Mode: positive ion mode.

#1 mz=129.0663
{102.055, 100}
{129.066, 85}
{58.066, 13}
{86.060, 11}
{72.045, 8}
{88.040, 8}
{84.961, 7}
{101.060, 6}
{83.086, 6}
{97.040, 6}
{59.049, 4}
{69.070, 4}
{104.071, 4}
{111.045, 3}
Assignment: Likely formula C5H8N2O2 ([M+H]+, ion C5H9N2O2+). Retention time: 8.1 min.

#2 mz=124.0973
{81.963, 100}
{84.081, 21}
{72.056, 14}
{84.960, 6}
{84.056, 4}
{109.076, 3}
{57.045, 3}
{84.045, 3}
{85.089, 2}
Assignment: No annotation. Retention time: 8.1 min.

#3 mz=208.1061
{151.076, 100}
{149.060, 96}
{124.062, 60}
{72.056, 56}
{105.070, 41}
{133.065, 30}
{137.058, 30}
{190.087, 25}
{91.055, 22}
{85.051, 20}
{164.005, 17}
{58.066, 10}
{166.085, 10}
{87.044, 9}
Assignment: Low-mass fragments fit 87.044 C4H7O2+, 72.056 C2H6N3+, 58.066 C3H8N+. Retention time: 8.0 min.

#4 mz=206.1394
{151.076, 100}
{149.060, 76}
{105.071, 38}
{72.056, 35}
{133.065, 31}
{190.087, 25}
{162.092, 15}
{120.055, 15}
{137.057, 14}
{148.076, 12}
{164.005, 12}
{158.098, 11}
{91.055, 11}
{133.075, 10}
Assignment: Low-mass fragments fit 72.056 C2H6N3+. Retention time: 8.1 min.

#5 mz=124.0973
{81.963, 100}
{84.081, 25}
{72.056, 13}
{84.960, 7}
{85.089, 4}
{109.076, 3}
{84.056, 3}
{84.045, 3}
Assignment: No annotation. Retention time: 8.0 min.

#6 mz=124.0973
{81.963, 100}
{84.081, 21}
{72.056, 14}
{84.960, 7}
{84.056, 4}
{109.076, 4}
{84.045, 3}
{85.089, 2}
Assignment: No annotation. Retention time: 8.2 min.

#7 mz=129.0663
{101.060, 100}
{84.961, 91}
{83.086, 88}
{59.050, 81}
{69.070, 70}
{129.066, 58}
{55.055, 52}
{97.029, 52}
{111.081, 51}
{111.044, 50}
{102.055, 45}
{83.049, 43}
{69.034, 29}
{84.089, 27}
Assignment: Ion formula C5H9N2O2+; adduct and structure open. Retention time: 8.0 min.

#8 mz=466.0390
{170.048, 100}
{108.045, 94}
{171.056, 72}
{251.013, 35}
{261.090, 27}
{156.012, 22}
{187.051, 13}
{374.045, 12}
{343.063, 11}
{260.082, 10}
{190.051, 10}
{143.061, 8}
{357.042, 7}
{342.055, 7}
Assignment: Tentatively CC(=O)Nc1ccc(N=Nc2c(S(=O)(=O)O)cc3cc(S(=O)(=O)O)ccc3c2O)cc1 or a related isomer (C18H15N3O8S2, [M+H]+). Retention time: 8.2 min.

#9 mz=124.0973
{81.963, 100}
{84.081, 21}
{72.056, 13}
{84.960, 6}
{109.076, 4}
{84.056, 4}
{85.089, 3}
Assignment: No confident match or formula. Retention time: 8.0 min.

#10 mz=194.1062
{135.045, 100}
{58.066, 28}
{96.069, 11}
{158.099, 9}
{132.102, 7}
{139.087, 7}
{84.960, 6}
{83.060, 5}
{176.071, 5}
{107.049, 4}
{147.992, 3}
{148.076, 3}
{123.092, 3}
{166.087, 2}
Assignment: Low-mass fragments fit 139.087 C7H11N2O+, 58.066 C3H8N+. Retention time: 8.0 min.

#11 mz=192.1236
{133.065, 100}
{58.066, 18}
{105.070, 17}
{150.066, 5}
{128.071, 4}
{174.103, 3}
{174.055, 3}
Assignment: Ion formula probably C8H18NO4+. This spectrum alone may not be enough to confirm it. Retention time: 8.2 min.

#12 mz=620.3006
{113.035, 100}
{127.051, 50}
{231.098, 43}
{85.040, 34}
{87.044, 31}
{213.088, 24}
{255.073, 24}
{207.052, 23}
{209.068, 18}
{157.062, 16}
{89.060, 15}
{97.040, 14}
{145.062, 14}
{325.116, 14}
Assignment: Low-mass fragments fit 127.051 C5H7N2O2+, 113.035 C4H5N2O2+, 85.040 C3H5N2O+. Retention time: 8.0 min.

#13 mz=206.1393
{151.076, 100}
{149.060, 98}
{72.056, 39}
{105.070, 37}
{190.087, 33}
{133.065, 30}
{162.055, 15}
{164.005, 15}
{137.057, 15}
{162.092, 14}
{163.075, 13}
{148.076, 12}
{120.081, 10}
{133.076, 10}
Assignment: Low-mass fragments fit 133.076 C8H9N2+, 72.056 C2H6N3+. Retention time: 8.2 min.

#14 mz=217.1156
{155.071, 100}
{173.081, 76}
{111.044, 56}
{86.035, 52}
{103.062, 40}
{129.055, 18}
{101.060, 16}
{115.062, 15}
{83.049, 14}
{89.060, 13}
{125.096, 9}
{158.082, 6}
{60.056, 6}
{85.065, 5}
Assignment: Low-mass fragments fit 89.060 C4H9O2+. Retention time: 8.0 min.

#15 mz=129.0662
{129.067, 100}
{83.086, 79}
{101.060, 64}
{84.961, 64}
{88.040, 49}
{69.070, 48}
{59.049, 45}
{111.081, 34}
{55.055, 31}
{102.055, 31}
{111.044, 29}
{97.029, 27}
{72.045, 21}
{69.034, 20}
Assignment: Ion formula C5H9N2O2+; adduct and structure open. Retention time: 8.1 min.

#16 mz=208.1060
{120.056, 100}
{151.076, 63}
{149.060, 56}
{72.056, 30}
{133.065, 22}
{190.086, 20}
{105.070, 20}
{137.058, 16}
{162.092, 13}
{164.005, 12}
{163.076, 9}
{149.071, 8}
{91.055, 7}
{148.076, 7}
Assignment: Low-mass fragments fit 72.056 C2H6N3+. Retention time: 8.1 min.

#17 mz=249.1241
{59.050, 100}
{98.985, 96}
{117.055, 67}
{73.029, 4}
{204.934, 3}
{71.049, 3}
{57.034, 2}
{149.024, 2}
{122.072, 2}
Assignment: Low-mass fragments fit 117.055 C5H9O3+, 59.050 C3H7O+. Retention time: 8.1 min.

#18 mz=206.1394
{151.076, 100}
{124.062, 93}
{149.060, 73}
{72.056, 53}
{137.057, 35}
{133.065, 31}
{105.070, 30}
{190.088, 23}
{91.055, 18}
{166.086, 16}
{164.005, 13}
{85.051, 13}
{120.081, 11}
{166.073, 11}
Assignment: Low-mass fragments fit 72.056 C2H6N3+. Retention time: 8.0 min.

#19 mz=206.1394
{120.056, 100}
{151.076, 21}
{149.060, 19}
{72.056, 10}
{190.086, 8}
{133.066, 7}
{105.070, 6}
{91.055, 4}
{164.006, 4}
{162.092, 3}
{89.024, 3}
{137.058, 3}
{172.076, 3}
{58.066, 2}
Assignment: Low-mass fragments fit 120.056 C6H6N3+, 72.056 C2H6N3+. Retention time: 8.0 min.

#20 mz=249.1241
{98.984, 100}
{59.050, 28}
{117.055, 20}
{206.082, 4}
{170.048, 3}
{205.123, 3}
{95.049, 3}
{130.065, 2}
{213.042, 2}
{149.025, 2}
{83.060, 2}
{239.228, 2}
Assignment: Low-mass fragments fit 117.055 C5H9O3+, 59.050 C3H7O+. Retention time: 8.2 min.

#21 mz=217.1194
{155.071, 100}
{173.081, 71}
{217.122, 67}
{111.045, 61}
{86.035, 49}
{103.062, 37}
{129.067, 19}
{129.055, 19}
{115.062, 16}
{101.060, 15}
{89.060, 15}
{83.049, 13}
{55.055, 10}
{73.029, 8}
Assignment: Candidate ion formulas, none certain: C9H17N2O4+, score 0.10. Low-mass fragments fit 173.081 C8H13O4+, 155.071 C8H11O3+, 111.045 C6H7O2+. Retention time: 8.1 min.

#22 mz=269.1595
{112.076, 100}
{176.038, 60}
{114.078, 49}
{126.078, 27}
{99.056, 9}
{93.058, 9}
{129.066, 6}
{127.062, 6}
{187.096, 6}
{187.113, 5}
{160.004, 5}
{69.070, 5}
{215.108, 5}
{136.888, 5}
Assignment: Low-mass fragments fit 129.066 C5H9N2O2+, 112.076 C6H10NO+, 99.056 C4H7N2O+. Retention time: 8.1 min.

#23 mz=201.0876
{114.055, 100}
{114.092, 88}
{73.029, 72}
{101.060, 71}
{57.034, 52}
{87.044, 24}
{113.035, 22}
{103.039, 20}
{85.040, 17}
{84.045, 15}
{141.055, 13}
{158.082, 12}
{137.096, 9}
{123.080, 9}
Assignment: Ion formula probably C8H13N2O4+. Retention time: 8.2 min.

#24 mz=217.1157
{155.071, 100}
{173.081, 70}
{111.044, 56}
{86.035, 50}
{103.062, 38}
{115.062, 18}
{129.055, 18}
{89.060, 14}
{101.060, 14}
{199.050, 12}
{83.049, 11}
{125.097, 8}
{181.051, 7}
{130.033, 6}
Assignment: Low-mass fragments fit 89.060 C4H9O2+. Retention time: 8.0 min.

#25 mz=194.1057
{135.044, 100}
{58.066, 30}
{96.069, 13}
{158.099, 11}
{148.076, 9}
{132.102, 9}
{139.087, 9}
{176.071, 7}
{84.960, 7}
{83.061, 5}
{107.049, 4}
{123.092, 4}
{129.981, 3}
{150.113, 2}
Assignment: Low-mass fragments fit 139.087 C7H11N2O+, 83.061 C4H7N2+, 58.066 C3H8N+. Retention time: 8.1 min.

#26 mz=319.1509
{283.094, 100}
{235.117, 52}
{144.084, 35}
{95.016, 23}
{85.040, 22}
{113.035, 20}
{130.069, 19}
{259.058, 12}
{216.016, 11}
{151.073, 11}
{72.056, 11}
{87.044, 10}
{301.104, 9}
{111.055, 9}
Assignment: Ion formula C13H23N2O7+; adduct and structure open. This scan alone may not settle the call. Much of the strong signal is not assigned to this ion. Retention time: 8.1 min.

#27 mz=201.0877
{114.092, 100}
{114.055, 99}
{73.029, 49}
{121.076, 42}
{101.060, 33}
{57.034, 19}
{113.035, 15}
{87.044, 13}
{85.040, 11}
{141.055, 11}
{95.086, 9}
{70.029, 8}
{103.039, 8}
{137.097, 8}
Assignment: Ion formula probably C8H13N2O4+. Retention time: 8.1 min.

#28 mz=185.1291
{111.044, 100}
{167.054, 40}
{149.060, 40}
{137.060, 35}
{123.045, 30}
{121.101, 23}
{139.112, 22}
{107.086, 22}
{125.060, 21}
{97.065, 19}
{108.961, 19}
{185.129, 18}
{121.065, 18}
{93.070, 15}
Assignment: Ion formula probably C9H17N2O2+. Retention time: 8.0 min.

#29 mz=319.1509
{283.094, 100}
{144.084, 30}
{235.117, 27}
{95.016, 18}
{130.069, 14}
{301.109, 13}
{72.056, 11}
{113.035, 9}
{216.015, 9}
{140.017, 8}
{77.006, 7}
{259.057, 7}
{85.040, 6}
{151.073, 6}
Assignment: Ion formula C13H23N2O7+; adduct and structure open. This scan alone may not settle the call. Much of the strong signal is not assigned to this ion. Retention time: 8.0 min.

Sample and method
MS platform: Q Exactive
Preparation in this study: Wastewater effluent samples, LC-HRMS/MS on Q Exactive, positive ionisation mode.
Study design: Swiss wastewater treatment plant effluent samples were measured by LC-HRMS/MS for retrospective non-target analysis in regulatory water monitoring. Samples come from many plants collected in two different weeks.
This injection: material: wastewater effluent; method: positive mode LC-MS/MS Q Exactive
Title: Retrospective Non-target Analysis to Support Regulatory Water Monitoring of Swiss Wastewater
Tags: wastewater, wastewater effluent
